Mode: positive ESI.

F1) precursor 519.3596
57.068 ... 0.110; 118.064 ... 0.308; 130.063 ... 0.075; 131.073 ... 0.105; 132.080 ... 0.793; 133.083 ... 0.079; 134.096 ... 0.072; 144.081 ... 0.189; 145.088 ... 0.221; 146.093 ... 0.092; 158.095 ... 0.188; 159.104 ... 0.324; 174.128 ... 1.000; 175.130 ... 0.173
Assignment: Low-mass fragments fit 174.128 C12H16N+, 144.081 C10H10N+. Retention 2.8 min.

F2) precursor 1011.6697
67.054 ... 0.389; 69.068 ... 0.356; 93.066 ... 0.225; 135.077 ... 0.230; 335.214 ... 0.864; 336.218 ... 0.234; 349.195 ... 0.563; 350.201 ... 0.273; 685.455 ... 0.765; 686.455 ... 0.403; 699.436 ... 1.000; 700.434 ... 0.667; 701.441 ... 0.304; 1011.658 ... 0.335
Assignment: Ion formula probably C57H96NaO13+. Retention 3.2 min.
Fragment ions: 685.455 C37H65O11+ | 135.077 C7H12NaO+ | 67.054 C5H7+

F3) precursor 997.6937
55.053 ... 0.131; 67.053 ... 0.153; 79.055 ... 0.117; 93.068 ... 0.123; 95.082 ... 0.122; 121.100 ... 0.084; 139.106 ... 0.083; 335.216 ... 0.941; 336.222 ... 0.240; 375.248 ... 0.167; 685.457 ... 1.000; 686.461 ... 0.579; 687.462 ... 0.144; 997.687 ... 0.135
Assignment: Ion formula probably C57H98NaO12+. Retention 3.3 min.
Fragment ions: 997.687 precursor | 375.248 C21H36NaO4+ | 335.216 C18H32NaO4+ | 79.055 C6H7+ | 55.053 C4H7+

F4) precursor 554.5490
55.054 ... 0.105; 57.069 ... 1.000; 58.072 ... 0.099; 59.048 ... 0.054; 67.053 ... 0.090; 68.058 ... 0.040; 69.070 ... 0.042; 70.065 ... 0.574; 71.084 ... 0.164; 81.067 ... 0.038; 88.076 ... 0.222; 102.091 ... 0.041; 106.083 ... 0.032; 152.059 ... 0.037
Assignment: Ion formula probably C35H72NO3+. Retention 2.7 min.
Fragment ions: 71.084 C5H11+ | 69.070 C5H9+ | 67.053 C5H7+ | 59.048 C3H7O+ | 57.069 C4H9+ | 55.054 C4H7+

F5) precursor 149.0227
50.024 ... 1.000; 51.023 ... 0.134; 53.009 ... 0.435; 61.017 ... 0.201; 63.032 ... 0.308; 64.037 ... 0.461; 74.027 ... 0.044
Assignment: Ion formula probably C8H5O3+. This scan alone may not settle the call. Some main peaks are unassigned, so the spectrum may be mixed. Retention 2.6 min.

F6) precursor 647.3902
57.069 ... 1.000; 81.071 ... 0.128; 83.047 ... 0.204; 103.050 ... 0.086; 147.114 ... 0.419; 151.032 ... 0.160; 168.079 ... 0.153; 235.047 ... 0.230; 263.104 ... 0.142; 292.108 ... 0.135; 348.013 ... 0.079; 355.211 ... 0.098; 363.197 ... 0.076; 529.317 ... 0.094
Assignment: Low-mass fragments fit 81.071 C6H9+, 57.069 C4H9+. Retention 3.2 min.

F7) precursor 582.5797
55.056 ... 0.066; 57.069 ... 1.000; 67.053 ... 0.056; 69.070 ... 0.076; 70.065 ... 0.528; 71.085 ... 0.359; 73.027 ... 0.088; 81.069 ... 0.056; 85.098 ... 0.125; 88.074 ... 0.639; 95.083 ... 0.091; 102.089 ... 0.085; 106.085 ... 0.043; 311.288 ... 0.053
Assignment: Formula candidates: C37H76NO3+, score 0.82. Top candidate: [M+H]+ of C37H75NO3. Assuming C37H76NO3+: fragment formulas: 106.085 C4H12NO2+, 88.074 C4H10NO+, 81.069 C6H9+, 73.027 C3H5O2+, 71.085 C5H11+, 70.065 C4H8N+, 69.070 C5H9+, 67.053 C5H7+, 57.069 C4H9+. Retention 3.4 min.

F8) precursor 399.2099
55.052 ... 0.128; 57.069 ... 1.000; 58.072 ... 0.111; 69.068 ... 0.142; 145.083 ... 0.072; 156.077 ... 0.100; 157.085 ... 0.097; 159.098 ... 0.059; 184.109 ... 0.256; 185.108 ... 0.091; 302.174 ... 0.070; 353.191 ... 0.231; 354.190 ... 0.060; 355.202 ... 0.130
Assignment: Low-mass fragments fit 69.068 C5H9+, 57.069 C4H9+. Retention 2.9 min.

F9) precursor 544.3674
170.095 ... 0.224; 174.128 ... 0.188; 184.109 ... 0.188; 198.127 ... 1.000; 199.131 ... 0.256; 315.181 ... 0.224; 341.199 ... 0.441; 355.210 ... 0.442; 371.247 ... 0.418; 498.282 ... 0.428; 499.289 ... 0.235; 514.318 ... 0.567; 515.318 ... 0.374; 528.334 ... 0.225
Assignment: Ion formula probably C38H46N3+. Retention 3.0 min.
Fragment ions: 528.334 C37H42N3+ | 514.318 C36H40N3+ | 371.247 C26H31N2+ | 341.199 C24H25N2+ | 198.127 C14H16N+ | 174.128 C12H16N+ | 170.095 C12H12N+
Chance of each structure for C38H45N3 [M+H]+: CC1=CC(C)(C)Nc2ccc(Cc3cc(Cc4ccc5c(c4)C(C)=CC(C)(C)N5)c4c(c3)C(C)=CC(C)(C)N4)cc21 11% | CC1=CC(C)(C)Nc2ccc(C(C)(c3ccc4c(c3)C(C)=CC(C)(C)N4)c3ccc4c(c3)C(C)=CC(C)(C)N4)cc21 (in silico) 10% | something else 79%

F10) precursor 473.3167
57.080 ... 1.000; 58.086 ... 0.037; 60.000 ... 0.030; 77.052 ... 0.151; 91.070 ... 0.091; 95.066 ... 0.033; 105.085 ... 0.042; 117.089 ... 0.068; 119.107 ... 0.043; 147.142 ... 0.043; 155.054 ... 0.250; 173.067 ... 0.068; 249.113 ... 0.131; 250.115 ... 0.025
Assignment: The ion is C29H46O3P+. This scan alone may not settle the call. Some main peaks are unassigned, so the spectrum may be mixed. Retention 3.1 min.

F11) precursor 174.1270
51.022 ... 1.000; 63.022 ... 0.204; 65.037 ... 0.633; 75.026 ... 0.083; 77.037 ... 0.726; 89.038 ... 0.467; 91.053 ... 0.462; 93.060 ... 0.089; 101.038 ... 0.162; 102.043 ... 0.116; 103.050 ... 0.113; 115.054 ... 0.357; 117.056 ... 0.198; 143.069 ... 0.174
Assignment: Tentatively 2,2,4-Trimethyl-1,2-dihydroquinoline, CC1=CC(C)(C)Nc2ccccc21 (C12H15N, [M+H]+). Retention 2.9 min.
Fragment ions: 115.054 C9H7+ | 101.038 C8H5+ | 91.053 C7H7+ | 89.038 C7H5+ | 77.037 C6H5+ | 65.037 C5H5+ | 63.022 C5H3+ | 51.022 C4H3+
Chance of each structure for C12H15N [M+H]+: 2,2,4-Trimethyl-1,2-dihydroquinoline, CC1=CC(C)(C)Nc2ccccc21 55% | something else 45%

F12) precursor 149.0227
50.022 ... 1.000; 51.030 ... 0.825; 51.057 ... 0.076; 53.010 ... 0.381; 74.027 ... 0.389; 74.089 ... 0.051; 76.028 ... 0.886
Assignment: Ion formula probably C8H5O3+. Some main peaks are unassigned, so the spectrum may be mixed. Retention 3.1 min.

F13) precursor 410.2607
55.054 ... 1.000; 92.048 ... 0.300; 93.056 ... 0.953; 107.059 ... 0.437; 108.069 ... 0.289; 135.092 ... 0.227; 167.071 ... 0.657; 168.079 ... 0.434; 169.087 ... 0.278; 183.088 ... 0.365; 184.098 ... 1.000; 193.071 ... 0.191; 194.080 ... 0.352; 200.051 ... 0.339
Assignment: Ion formula probably C25H36N3S+. Retention 2.9 min.
Fragment ions: 168.079 C12H10N+ | 135.092 C8H11N2+ | 107.059 C6H7N2+ | 92.048 C6H6N+ | 55.054 C4H7+

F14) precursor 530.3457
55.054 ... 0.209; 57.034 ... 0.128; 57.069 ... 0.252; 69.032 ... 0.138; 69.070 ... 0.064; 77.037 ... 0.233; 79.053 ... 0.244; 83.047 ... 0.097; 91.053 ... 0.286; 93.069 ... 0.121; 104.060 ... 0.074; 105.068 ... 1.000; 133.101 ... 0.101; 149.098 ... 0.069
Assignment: Low-mass fragments fit 133.101 C10H13+, 69.070 C5H9+, 57.069 C4H9+, 57.034 C3H5O+, 55.054 C4H7+. Retention 2.7 min.

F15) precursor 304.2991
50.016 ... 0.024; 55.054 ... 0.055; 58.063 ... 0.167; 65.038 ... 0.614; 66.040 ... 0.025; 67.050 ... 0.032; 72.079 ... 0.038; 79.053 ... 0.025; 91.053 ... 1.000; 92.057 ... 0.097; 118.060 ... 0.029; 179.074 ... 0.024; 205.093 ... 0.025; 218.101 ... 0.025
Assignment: [M]+ of C21H38N; probably Benzododecinium, CCCCCCCCCCCC[N+](C)(C)Cc1ccccc1 or a near isomer. Class: Benzene and substituted derivatives. Retention 2.6 min.
Fragment ions: 91.053 C7H7+ | 65.038 C5H5+ | 58.063 C3H8N+ | 55.054 C4H7+
Chance of each structure for C21H38N [M]+: Benzododecinium, CCCCCCCCCCCC[N+](C)(C)Cc1ccccc1 88% | something else 12%

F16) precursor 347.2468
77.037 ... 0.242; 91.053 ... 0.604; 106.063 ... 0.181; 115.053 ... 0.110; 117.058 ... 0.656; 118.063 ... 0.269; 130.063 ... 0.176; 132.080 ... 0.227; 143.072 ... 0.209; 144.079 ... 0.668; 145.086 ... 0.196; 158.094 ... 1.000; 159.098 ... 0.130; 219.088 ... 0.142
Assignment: Ion formula probably C24H31N2+. Retention 2.8 min.
Fragment ions: 144.079 C10H10N+ | 132.080 C9H10N+ | 115.053 C9H7+ | 106.063 C7H8N+ | 91.053 C7H7+ | 77.037 C6H5+
Chance of each structure for C24H30N2 [M+H]+: CC1=CC(C)(C)Nc2ccc(C3(C)CC(C)(C)Nc4ccccc43)cc21 16% | something else 84%

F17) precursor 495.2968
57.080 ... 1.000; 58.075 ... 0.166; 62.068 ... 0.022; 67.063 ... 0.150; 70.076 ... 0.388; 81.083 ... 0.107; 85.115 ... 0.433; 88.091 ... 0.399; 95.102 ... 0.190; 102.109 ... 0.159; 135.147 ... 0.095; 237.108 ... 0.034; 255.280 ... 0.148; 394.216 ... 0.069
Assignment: The ion is C29H45NaO3P+. This ion alone may not settle the call. Some main peaks are unassigned, so the spectrum may be mixed. Retention 3.1 min.

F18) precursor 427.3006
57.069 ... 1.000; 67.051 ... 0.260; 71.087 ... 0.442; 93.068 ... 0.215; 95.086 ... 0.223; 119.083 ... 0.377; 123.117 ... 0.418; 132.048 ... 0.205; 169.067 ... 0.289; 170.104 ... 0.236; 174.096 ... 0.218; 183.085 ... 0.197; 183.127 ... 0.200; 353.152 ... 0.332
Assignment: Low-mass fragments fit 123.117 C9H15+, 95.086 C7H11+, 71.087 C5H11+, 57.069 C4H9+. Retention 2.7 min.

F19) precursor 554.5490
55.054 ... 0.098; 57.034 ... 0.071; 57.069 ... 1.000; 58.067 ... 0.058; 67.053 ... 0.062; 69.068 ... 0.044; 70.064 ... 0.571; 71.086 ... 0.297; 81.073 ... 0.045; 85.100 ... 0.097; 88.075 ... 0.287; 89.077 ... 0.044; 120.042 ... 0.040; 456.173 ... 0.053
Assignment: Ion formula probably C35H72NO3+. Retention 3.4 min.
Fragment ions: 85.100 C6H13+ | 71.086 C5H11+ | 67.053 C5H7+ | 57.069 C4H9+ | 57.034 C3H5O+ | 55.054 C4H7+

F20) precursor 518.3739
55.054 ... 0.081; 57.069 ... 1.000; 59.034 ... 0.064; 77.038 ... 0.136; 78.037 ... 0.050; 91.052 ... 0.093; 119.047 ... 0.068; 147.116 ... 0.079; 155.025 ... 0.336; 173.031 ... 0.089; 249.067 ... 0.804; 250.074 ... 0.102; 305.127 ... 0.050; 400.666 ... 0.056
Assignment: Ion C31H53NO3P+, likely [M+NH4]+ of C31H49O3P; structure open. Class: Benzene and substituted derivatives. Retention 3.2 min.
Fragment ions: 305.127 C17H22O3P+ | 147.116 C11H15+ | 91.052 C7H7+ | 77.038 C6H5+ | 57.069 C4H9+ | 55.054 C4H7+

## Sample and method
Organism or sample type: Antarctic bacteria
Mass spectrometer: Agilent QTOF
Preparation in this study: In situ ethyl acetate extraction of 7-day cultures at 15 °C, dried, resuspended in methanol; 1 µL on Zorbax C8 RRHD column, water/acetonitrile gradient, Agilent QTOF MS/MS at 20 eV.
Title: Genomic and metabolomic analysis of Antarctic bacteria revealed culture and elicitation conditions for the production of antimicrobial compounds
